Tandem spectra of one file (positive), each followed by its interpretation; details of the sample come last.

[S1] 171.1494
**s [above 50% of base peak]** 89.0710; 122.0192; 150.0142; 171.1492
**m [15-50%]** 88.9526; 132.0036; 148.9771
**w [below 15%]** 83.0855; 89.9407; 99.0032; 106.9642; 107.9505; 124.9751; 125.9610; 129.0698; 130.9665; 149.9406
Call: Tentative composition C9H19N2O+. The call may need more than this one scan. Much of the strong signal is not assigned to this ion. tR 3.4 min.

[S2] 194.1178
**s [above 50% of base peak]** 135.0440 [C8H7O2+ loss of C3H9N]; 194.1176 [C11H16NO2+ precursor]
**m [15-50%]** 178.0498
**w [below 15%]** 93.0699; 95.0491 [C6H7O+ loss of C5H9NO]; 107.0492 [C7H7O+ loss of C4H9NO]; 110.0601 [C6H8NO+ loss of C5H8O]; 113.9637; 131.9743; 136.0476; 149.9615; 150.0550 [C8H8NO2+ loss of C3H8]; 166.0499; 177.0550
Call: Likely formula C11H15NO2 ([M+H]+, ion C11H16NO2+). Estimated probability 0.73. tR 3.5 min.

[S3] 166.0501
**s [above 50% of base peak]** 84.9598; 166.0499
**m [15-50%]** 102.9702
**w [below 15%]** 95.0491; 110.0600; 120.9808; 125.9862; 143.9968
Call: Tentative composition C8H8NO3+. Possibly formed in the source. Much of the strong signal is not assigned to this ion. tR 3.4 min.

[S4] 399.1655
**s [above 50% of base peak]** 249.1487 [C15H21O3+]
**m [15-50%]** 91.0552 [C7H7+]; 93.0709 [C7H9+]; 95.0502 [C6H7O+]; 105.0698 [C8H9+]; 107.0503 [C7H7O+]; 107.0867 [C8H11+]; 109.1024 [C8H13+]; 119.0870; 121.0663; 129.0559 [C6H9O3+]; 131.0874; 160.0984; 213.1295; 231.1414; 250.1555 [C15H22O3+•]; 307.1584; 325.1320; 353.0869
**w [below 15%]** 81.0707 [C6H9+]; 95.0863 [C7H11+]; 100.0765; 101.0605 [C5H9O2+]; 111.0448 [C6H7O2+]; 117.0710 [C9H9+]; 133.0661; 145.1022 [C11H13+]; 147.0673; 149.0972 [C10H13O+]; 185.1347; 259.1359; 277.1463; 287.1891; 289.1110; 307.1222; 351.1495
Call: Tentative composition C19H27O9+. Estimated probability 0.59. tR 3.4 min.

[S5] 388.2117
**s [above 50% of base peak]** 121.0648 [C8H9O+]; 138.0914 [C8H12NO+]; 221.1173 [C13H17O3+]
**m [15-50%]** 179.0704 [C10H11O3+]; 222.1209
**w [below 15%]** 81.0705 [C6H9+]; 122.0683; 139.0957; 163.0387 [C9H7O3+]; 163.1252; 173.0981; 175.1134; 201.0909 [C13H13O2+]; 203.1068 [C13H15O2+]; 204.1528; 219.1015 [C13H15O3+]; 305.2272; 388.2165 [C22H30NO5+ precursor]
Call: Tentative composition C22H30NO5+. Estimated probability 0.64. tR 3.3 min.

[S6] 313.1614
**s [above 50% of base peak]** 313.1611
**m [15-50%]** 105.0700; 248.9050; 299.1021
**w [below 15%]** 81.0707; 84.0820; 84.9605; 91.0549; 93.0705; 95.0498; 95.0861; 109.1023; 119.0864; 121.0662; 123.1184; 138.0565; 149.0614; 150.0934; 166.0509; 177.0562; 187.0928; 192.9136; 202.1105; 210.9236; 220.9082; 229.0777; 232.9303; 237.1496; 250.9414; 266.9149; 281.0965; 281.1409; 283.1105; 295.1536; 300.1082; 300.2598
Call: Tentative composition C14H26NaO6+. A better scan would help confirm this. tR 3.5 min.

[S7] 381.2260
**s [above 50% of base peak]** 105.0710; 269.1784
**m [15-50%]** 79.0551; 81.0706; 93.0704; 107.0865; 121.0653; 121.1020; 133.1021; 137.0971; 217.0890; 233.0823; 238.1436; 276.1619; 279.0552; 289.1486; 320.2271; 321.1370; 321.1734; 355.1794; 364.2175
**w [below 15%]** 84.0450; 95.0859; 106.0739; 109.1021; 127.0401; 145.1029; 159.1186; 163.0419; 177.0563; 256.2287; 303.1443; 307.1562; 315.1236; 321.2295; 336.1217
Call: Fragments with one fitting formula: 137.0971 C9H13O+, 133.1021 C10H13+, 121.1020 C9H13+, 121.0653 C8H9O+, 109.1021 C8H13+, 107.0865 C8H11+, 105.0710 C8H9+, 95.0859 C7H11+, 93.0704 C7H9+, 84.0450 C4H6NO+, 81.0706 C6H9+, 79.0551 C6H7+. No confident formula. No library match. tR 3.5 min.

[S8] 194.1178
**s [above 50% of base peak]** 135.0440 [C8H7O2+ loss of C3H9N]; 194.1175 [C11H16NO2+ precursor]
**m [15-50%]** 178.0498
**w [below 15%]** 81.0700 [C6H9+]; 93.0699 [C7H9+]; 95.0490 [C6H7O+ loss of C5H9NO]; 107.0492 [C7H7O+ loss of C4H9NO]; 107.0856 [C8H11+ loss of C3H5NO2]; 110.0601 [C6H8NO+ loss of C5H8O]; 113.9637; 119.0855 [C9H11+ loss of C2H5NO2]; 121.1012 [C9H13+ loss of C2H3NO2]; 128.0486 [C9H6N+ loss of C2H10O2]; 131.9742; 133.0409; 135.1168 [C10H15+ loss of CHNO2]; 136.0473; 137.0556; 137.0961 [C9H13O+ loss of C2H3NO]; 142.0465; 143.0540; 149.1326; 149.9613; 150.0550 [C8H8NO2+ loss of C3H8]; 151.0517; 152.0596; 160.0567; 161.0650; 166.0499; 177.0544; 177.1274
Call: Likely formula C11H15NO2 ([M+H]+, ion C11H16NO2+). Estimated probability 0.70. tR 3.4 min.

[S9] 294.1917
**s [above 50% of base peak]** 87.0442 [C4H7O2+]; 97.1012 [C7H13+]; 125.0961 [C8H13O+]
**m [15-50%]** 79.0552 [C6H7+]; 81.0701 [C6H9+]; 83.0858 [C6H11+]; 85.0293 [C4H5O2+]; 93.0705 [C7H9+]; 95.0864 [C7H11+]; 105.0707 [C8H9+]; 107.0855 [C8H11+]; 109.1024 [C8H13+]; 119.0868; 121.0662; 121.1024 [C9H13+]; 173.1195 [C12H15N+•]; 176.1438 [C12H18N+]; 196.0625
**w [below 15%]** 89.0605 [C4H9O2+]; 91.0551 [C7H7+]; 95.0499 [C6H7O+]; 97.0656 [C6H9O+]; 99.0448 [C5H7O2+]; 109.0658 [C7H9O+]; 123.0809 [C8H11O+]; 123.1180 [C9H15+]; 133.1019 [C10H13+]; 135.1176 [C10H15+]; 147.1183; 149.1335 [C11H17+]; 153.0567; 155.1074 [C9H15O2+]; 163.1131; 178.1232 [C11H16NO+]; 208.0626; 275.2029
Call: Tentative composition C13H28NO6+. Estimated probability 0.66. tR 3.5 min.

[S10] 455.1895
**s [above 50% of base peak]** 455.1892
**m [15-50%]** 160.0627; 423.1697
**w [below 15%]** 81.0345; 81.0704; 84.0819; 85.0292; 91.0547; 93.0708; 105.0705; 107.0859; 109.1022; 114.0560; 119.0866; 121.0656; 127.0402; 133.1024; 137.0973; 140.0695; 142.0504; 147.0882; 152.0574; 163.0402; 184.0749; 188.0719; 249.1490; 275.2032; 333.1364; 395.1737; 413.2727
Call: Fragments with one fitting formula: 142.0504 C6H8NO3+, 137.0973 C9H13O+, 133.1024 C10H13+, 121.0656 C8H9O+, 119.0866 C9H11+, 114.0560 C5H8NO2+, 109.1022 C8H13+, 107.0859 C8H11+, 105.0705 C8H9+, 93.0708 C7H9+, 91.0547 C7H7+, 85.0292 C4H5O2+, 84.0819 C5H10N+, 81.0704 C6H9+, 81.0345 C5H5O+. No confident formula. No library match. tR 3.3 min.

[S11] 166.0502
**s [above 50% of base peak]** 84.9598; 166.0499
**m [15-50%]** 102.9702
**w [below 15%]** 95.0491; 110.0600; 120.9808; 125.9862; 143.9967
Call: Probably not a sample metabolite as such: calcium adduct ion, CaC2H12N3O3+. Estimated probability 0.59. tR 3.3 min.

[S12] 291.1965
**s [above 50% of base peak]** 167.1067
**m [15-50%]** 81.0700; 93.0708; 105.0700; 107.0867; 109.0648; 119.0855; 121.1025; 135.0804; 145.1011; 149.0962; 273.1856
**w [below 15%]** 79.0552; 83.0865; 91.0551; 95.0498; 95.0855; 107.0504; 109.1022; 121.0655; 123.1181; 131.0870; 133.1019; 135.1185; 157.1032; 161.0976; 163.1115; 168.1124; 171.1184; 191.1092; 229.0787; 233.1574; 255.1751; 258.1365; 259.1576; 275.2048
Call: Losses from the precursor: H2O to 273.1856. Fragments with one fitting formula: 145.1011 C11H13+, 133.1019 C10H13+, 123.1181 C9H15+, 119.0855 C9H11+, 109.1022 C8H13+, 107.0867 C8H11+, 105.0700 C8H9+, 95.0855 C7H11+, 95.0498 C6H7O+, 93.0708 C7H9+, 91.0551 C7H7+, 83.0865 C6H11+, 81.0700 C6H9+, 79.0552 C6H7+. No confident formula. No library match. tR 3.5 min.

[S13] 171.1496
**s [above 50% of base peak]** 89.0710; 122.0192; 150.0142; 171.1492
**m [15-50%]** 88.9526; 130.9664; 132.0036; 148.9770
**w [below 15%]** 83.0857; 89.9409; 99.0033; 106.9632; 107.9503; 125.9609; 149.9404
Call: Tentative composition C9H19N2O+. The call may need more than this one scan. Much of the strong signal is not assigned to this ion. tR 3.3 min.

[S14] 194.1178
**s [above 50% of base peak]** 135.0440 [C8H7O2+ loss of C3H9N]; 194.1175 [C11H16NO2+ precursor]
**m [15-50%]** 178.0497
**w [below 15%]** 95.0493 [C6H7O+ loss of C5H9NO]; 107.0491 [C7H7O+ loss of C4H9NO]; 110.0599 [C6H8NO+ loss of C5H8O]; 113.9636; 123.0442; 131.9742; 136.0475; 137.0473; 140.0703; 149.9614; 150.0549 [C8H8NO2+ loss of C3H8]; 153.0910 [C9H13O2+ loss of C2H3N]; 166.0499; 177.0546
Call: Likely formula C11H15NO2 ([M+H]+, ion C11H16NO2+). Estimated probability 0.73. tR 3.3 min.

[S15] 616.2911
**s [above 50% of base peak]** 451.2261
**m [15-50%]** 280.1363 [C15H22NO2S+]; 291.1950 [C18H27O3+]; 298.1462 [C15H24NO3S+]; 452.2297; 469.2371 [C23H37N2O6S+]
**w [below 15%]** 81.0700 [C6H9+]; 93.0705; 140.0703 [C7H10NO2+]; 145.0613 [C5H9N2O3+]; 147.0819; 163.1141; 231.0432; 253.0671; 268.0879 [C18H10N3+]; 273.1843 [C18H25O2+]; 276.1590; 292.2039; 299.1549; 321.1929; 348.1994; 349.1903; 366.2135; 382.1619; 383.1660; 400.1736; 447.3550; 453.2346; 470.2419; 541.2646
Call: Tentative composition C28H46N3O10S+. Another ion of the same compound would help confirm this. Estimated probability 0.58. tR 3.4 min.

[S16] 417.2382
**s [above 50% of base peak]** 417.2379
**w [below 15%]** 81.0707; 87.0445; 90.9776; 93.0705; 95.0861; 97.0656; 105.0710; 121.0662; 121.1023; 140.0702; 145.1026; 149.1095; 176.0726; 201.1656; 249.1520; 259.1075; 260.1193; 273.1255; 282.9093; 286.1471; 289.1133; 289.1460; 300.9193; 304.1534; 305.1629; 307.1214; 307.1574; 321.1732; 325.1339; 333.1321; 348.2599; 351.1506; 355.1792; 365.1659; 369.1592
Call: Fragments with one fitting formula: 121.1023 C9H13+, 105.0710 C8H9+, 97.0656 C6H9O+, 95.0861 C7H11+, 93.0705 C7H9+, 87.0445 C4H7O2+, 81.0707 C6H9+. No confident formula. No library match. tR 3.4 min.

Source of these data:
Source: Zea mays with Bacillus subtilis
Mass spectrometer: Q-Exactive
Study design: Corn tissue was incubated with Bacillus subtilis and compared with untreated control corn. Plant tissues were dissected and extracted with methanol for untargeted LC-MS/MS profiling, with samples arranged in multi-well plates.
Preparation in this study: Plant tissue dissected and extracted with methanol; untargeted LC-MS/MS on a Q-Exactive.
Treatment: Bacillus subtilis inoculation
Extract: methanol
Material: corn plant tissue
Title: Corn-Bacillus Interaction V
Accession: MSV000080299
